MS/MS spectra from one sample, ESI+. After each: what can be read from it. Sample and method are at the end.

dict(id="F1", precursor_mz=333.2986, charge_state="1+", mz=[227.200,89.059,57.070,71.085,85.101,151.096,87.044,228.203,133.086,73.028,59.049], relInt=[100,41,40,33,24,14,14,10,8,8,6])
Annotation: The ion is C19H41O4+. Class: Organooxygen compounds. Confidence 0.98. Eluted at 25.8 min.
Annotated peaks: 57.070 = C4H9+; 59.049 = C3H7O+; 71.085 = C5H11+; 73.028 = C3H5O2+; 85.101 = C6H13+; 87.044 = C4H7O2+; 151.096 = C6H15O4+

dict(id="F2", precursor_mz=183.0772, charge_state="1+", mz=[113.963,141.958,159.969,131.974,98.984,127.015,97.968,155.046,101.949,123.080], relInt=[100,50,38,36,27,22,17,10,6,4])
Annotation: Best ion formula, uncertain: C6H16O4P+. Much of the strong signal is not assigned to this ion. Eluted at 25.9 min.

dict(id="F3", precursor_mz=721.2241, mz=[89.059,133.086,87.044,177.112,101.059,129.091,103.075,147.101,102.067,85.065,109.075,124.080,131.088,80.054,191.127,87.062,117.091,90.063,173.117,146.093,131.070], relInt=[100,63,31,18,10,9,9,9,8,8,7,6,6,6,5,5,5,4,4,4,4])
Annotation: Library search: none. Ranked ion formulas (unconfirmed): C41H37O12+, score 0.19. Low-mass fragments fit 147.101 C7H15O3+, 129.091 C7H13O2+, 103.075 C5H11O2+, 101.059 C5H9O2+, 89.059 C4H9O2+, 87.044 C4H7O2+, 85.065 C5H9O+. Commonly read as 89.059 (polyethylene glycol unit), though other structures fit. Eluted at 25.9 min.

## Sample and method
Organism: Archangium primigenium
Mass spectrometer: Orbitrap Fusion
Method: Orbitrap Fusion
Project: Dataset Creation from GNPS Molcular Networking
